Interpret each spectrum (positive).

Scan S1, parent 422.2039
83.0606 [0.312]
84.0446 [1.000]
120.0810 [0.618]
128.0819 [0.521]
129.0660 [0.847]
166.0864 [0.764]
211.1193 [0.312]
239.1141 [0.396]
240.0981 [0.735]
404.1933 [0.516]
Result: Likely Gln-Gln-Phe, NC(=O)CCC(N)C(=O)NC(CCC(N)=O)C(=O)NC(Cc1ccccc1)C(=O)O or a close isomer (C19H27N5O6, [M+H]+). Eluted at 2.6 min.
Assigned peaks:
83.0606 C4H7N2+
84.0446 C4H6NO+
120.0810 C8H10N+
128.0819 C5H10N3O+
129.0660 C5H9N2O2+
166.0864 C9H12NO2+
211.1193 C9H15N4O2+
239.1141 C10H15N4O3+
240.0981 C10H14N3O4+
404.1933 C19H26N5O5+
Structure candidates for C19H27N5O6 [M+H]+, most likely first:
Gln-Gln-Phe, NC(=O)CCC(N)C(=O)NC(CCC(N)=O)C(=O)NC(Cc1ccccc1)C(=O)O, p=0.72
something else, p=0.28

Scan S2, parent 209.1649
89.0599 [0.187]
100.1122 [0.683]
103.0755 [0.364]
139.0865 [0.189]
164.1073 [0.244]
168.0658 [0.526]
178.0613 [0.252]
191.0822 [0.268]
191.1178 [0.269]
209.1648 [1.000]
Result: Composition C12H21N2O+; not identified further. Eluted at 2.7 min.

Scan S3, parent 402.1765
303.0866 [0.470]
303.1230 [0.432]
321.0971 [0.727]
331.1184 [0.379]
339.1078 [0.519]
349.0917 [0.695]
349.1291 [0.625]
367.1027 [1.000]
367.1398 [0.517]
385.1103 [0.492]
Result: Likely formula C18H24O9 ([M+NH4]+, ion C18H28NO9+). Eluted at 2.6 min.
Assigned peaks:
303.0866 C16H15O6+
303.1230 C17H19O5+
321.0971 C16H17O7+
331.1184 C18H19O6+
339.1078 C16H19O8+
349.1291 C18H21O7+
367.1398 C18H23O8+

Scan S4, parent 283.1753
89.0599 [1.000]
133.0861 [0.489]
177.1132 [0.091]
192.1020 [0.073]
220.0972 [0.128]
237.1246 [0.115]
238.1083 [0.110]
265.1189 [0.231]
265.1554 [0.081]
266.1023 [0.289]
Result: Ranked ion formulas (unconfirmed): C12H27O7+ (31% of fragment height). By mass alone: 89.0599 C4H9O2+. Eluted at 2.6 min.

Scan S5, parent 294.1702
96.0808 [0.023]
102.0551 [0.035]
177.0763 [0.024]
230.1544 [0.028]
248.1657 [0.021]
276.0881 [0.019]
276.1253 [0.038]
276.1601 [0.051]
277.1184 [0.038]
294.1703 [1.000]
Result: Composition C16H24NO4+; not identified further. A better scan would help confirm this. Eluted at 2.6 min.
Assigned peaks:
96.0808 C6H10N+
102.0551 C4H8NO2+
230.1544 C15H20NO+
248.1657 C15H22NO2+
276.1601 C16H22NO3+
294.1703 C16H24NO4+ (precursor)

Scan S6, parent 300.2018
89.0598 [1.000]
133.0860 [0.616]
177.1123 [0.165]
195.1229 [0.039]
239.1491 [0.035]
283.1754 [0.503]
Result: Likely Hexaethylene glycol, OCCOCCOCCOCCOCCOCCO (C12H26O7, [M+NH4]+). Likely class: Organooxygen compounds. Eluted at 2.6 min.
Assigned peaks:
89.0598 C4H9O2+
283.1754 C12H27O7+
Structure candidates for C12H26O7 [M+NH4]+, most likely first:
Hexaethylene glycol, OCCOCCOCCOCCOCCOCCO, p=0.84
something else, p=0.16

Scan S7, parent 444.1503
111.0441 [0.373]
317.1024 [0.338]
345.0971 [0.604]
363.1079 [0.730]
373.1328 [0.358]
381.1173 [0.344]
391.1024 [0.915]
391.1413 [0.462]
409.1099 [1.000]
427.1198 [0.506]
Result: Likely formula C19H22O11 ([M+NH4]+, ion C19H26NO11+). Eluted at 2.7 min.
Assigned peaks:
111.0441 C6H7O2+
317.1024 C17H17O6+
345.0971 C18H17O7+
363.1079 C18H19O8+
381.1173 C18H21O9+
391.1024 C19H19O9+

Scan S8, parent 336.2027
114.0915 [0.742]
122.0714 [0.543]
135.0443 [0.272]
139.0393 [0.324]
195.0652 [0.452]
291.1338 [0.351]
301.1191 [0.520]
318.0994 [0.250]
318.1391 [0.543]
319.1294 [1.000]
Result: By mass alone: 122.0714 C6H8N3+, 114.0915 C6H12NO+. Eluted at 2.6 min.

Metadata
Source given for the study: Ocean Environmental Samples
Mass spectrometer: Q Exactive
Study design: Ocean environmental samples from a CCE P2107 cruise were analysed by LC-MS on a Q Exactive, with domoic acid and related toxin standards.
Method: Q Exactive
Setting: ocean, CCE P2107 cruise
Title: 220420 CCEP2107JA EnvMetabOrbi
Keywords: Ocean
